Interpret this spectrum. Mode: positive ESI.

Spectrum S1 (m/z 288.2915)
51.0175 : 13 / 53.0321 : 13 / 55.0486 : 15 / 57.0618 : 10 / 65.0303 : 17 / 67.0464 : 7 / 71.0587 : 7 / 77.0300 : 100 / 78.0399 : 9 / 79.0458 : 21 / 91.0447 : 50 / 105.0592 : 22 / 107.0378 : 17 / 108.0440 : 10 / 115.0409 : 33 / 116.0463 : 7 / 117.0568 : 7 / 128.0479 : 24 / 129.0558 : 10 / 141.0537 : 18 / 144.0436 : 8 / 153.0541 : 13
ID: Ion formula C17H38NO2+; adduct and structure open. A better scan would help confirm this. Much of the strong signal is not assigned to this ion. Observed at 125 s.

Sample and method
Source: Antarctic bacteria
Instrument: Agilent QTOF
Study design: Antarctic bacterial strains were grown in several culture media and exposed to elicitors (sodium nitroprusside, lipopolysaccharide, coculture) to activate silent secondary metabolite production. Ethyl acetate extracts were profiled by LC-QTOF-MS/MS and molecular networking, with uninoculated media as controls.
Treatment: lipopolysaccharide (LPS)
Medium: ES
Study: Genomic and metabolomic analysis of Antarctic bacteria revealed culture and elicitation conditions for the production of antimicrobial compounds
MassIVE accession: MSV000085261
